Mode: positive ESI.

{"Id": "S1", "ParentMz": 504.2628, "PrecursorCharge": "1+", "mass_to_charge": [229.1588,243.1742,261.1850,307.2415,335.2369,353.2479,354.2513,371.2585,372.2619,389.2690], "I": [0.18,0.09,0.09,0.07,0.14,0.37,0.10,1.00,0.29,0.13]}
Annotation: The ion is C24H42NO8S+. RT = 210 s

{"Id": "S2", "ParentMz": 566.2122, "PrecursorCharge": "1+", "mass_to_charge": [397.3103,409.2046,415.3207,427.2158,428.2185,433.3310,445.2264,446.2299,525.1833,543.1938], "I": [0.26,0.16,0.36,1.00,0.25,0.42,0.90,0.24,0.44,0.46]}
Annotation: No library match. No formula scored well. RT = 210 s

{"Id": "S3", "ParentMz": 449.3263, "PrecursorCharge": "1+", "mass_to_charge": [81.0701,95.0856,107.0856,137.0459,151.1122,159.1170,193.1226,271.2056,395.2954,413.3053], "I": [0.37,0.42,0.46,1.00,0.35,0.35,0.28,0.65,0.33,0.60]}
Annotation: The ion is C27H45O5+. Likely class: Steroids and steroid derivatives. A better scan would help confirm this. Estimated probability 0.97. RT = 212 s.
Peak formulas, by exact mass: 413.3053 = C27H41O3+ (2 H2O lost); 395.2954 = C27H39O2+ (3 H2O lost); 271.2056 = C19H27O+ (C8H18O4 lost); 193.1226 = C12H17O2+; 159.1170 = C12H15+; 151.1122 = C10H15O+; 107.0856 = C8H11+; 95.0856 = C7H11+; 81.0701 = C6H9+

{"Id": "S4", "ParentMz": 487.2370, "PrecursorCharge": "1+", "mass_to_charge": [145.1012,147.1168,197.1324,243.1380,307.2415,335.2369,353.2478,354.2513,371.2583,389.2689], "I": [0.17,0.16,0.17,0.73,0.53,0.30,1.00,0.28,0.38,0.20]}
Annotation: Likely formula C24H38O8S ([M+H]+, ion C24H39O8S+). Estimated probability 0.93. RT = 208 s.
Peak formulas, by exact mass: 389.2689 = C24H37O4+ (H2O4S lost); 307.2415 = C23H31+ (CH8O8S lost); 243.1380 = C16H19O2+; 197.1324 = C15H17+; 147.1168 = C11H15+; 145.1012 = C11H13+

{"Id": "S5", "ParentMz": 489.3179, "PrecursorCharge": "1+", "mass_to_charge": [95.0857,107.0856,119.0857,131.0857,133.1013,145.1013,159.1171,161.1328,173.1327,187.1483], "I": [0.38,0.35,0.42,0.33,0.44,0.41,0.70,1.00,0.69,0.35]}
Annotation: Likely formula C29H44O6 ([M+H]+, ion C29H45O6+). Estimated probability 0.82. RT = 213 s.
Chance of each structure for C29H44O6 [M+H]+: CC1(C)CCC2(C(=O)O)CCC3=C(CCC4C3(C)CCC3C4(C)CC(O)C(O)C3(C)C(=O)O)C2C1 (0.29); not listed (0.71)
Peak formulas, by exact mass: 187.1483 = C14H19+; 173.1327 = C13H17+; 161.1328 = C12H17+; 159.1171 = C12H15+; 145.1013 = C11H13+; 131.0857 = C10H11+; 119.0857 = C9H11+; 107.0856 = C8H11+; 95.0857 = C7H11+

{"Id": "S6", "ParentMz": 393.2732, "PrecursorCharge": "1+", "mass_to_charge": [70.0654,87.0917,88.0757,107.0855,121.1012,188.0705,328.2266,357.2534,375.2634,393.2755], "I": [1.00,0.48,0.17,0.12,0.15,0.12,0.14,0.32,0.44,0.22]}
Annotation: Likely formula C22H36N2O4 ([M+H]+, ion C22H37N2O4+). Estimated probability 0.84. RT = 215 s.
Peak formulas, by exact mass: 393.2755 = C22H37N2O4+ (precursor); 375.2634 = C22H35N2O3+ (H2O lost); 357.2534 = C22H33N2O2+ (2 H2O lost); 328.2266 = C21H30NO2+ (CH7NO2 lost); 188.0705 = C11H10NO2+; 107.0855 = C8H11+; 88.0757 = C4H10NO+; 87.0917 = C4H11N2+; 70.0654 = C4H8N+

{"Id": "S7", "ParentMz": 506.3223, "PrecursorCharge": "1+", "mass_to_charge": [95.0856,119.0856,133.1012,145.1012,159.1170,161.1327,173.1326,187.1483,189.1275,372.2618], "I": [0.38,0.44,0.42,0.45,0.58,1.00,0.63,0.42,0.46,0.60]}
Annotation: Likely formula C29H44O7 ([M+H]+, ion C29H45O7+). The selected precursor is its M+1 isotope peak. Estimated probability 0.75. RT = 213 s

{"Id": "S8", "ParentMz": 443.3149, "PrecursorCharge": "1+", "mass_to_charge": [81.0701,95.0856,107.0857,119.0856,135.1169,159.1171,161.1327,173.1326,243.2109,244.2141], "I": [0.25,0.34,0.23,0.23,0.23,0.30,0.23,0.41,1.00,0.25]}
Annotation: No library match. No formula scored well. Small ions: 173.1326 C13H17+, 161.1327 C12H17+, 159.1171 C12H15+, 135.1169 C10H15+, 119.0856 C9H11+, 107.0857 C8H11+, 95.0856 C7H11+, 81.0701 C6H9+. RT = 215 s

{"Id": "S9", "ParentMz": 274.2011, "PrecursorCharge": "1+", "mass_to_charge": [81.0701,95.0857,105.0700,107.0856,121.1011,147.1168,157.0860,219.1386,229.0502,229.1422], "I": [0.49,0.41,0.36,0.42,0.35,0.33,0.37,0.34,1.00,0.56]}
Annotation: The ion is C14H28NO4+. A better scan would help confirm this. Estimated probability 0.90. RT = 208 s.
Peak formulas, by exact mass: 229.1422 = C12H21O4+ (C2H7N lost); 157.0860 = C8H13O3+ (C6H15NO lost); 147.1168 = C11H15+ (C3H13NO4 lost); 107.0856 = C8H11+ (C6H17NO4 lost); 105.0700 = C8H9+ (C6H19NO4 lost); 95.0857 = C7H11+ (C7H17NO4 lost); 81.0701 = C6H9+ (C8H19NO4 lost)

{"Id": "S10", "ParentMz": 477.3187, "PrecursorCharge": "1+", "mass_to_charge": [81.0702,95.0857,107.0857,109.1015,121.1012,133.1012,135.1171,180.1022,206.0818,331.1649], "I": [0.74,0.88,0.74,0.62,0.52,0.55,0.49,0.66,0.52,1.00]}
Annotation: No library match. No formula scored well. Small ions: 135.1171 C10H15+, 109.1015 C8H13+, 107.0857 C8H11+, 95.0857 C7H11+, 81.0702 C6H9+. RT = 208 s

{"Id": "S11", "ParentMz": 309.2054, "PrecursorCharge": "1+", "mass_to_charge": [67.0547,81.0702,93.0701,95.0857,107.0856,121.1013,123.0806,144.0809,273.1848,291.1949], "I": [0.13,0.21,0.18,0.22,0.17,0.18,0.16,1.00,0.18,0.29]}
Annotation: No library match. No formula scored well. Neutral losses: H2O to 291.1949, 2 H2O to 273.1848. Small ions: 144.0809 C10H10N+, 123.0806 C8H11O+, 107.0856 C8H11+, 95.0857 C7H11+, 93.0701 C7H9+, 81.0702 C6H9+, 67.0547 C5H7+. RT = 213 s

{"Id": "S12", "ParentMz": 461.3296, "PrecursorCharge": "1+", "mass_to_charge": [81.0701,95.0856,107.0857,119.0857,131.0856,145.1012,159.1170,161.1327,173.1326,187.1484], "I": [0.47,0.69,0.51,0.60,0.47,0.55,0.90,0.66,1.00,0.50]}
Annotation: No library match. Candidate ion formulas, none certain: C28H46ClN2O+ (100% of fragment height). Small ions: 173.1326 C13H17+, 161.1327 C12H17+, 159.1170 C12H15+, 145.1012 C11H13+, 131.0856 C10H11+, 119.0857 C9H11+, 107.0857 C8H11+, 95.0856 C7H11+, 81.0701 C6H9+. RT = 214 s

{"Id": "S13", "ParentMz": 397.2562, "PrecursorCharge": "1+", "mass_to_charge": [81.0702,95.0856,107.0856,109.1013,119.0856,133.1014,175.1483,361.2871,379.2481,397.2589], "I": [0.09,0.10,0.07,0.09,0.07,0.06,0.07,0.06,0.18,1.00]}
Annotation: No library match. No formula scored well. Small ions: 119.0856 C9H11+, 109.1013 C8H13+, 107.0856 C8H11+, 95.0856 C7H11+, 81.0702 C6H9+. RT = 212 s

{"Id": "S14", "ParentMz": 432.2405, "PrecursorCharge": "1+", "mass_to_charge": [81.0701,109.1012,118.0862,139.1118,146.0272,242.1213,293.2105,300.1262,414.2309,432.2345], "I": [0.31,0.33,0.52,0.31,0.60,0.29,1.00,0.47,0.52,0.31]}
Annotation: Ion formula probably C21H38NO6S+. A better scan would help confirm this. Estimated probability 0.67. RT = 214 s.
Peak formulas, by exact mass: 414.2309 = C21H36NO5S+ (H2O lost); 300.1262 = C14H22NO4S+ (C7H16O2 lost); 293.2105 = C18H29O3+ (C3H9NO3S lost); 242.1213 = C12H20NO2S+ (C9H18O4 lost); 146.0272 = C5H8NO2S+; 139.1118 = C9H15O+; 118.0862 = C5H12NO2+; 109.1012 = C8H13+; 81.0701 = C6H9+

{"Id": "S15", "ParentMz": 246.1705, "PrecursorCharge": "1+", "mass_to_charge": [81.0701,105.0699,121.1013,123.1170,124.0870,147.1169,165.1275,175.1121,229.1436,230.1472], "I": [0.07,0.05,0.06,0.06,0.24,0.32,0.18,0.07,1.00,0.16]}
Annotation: Tentatively the lipid FA 12:2;O2 (C12H20O4, [M+NH4]+). Estimated probability 0.57. RT = 209 s.
Peak formulas, by exact mass: 229.1436 = C12H21O4+ (NH3 lost); 175.1121 = C12H15O+ (H9NO3 lost); 165.1275 = C11H17O+ (CH7NO3 lost); 147.1169 = C11H15+ (CH9NO4 lost); 123.1170 = C9H15+ (C3H9NO4 lost); 105.0699 = C8H9+ (C4H15NO4 lost); 81.0701 = C6H9+ (C6H15NO4 lost)

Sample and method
Organism: Mus musculus
Mass spectrometer: Q Exactive
Preparation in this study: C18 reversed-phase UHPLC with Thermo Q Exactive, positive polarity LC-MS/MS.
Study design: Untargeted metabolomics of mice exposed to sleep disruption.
Treatment: sleep disruption (group not specified)
Method: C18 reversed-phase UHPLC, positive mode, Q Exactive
Strain: C57BL/6N
Project: ONR MouseStudy
MassIVE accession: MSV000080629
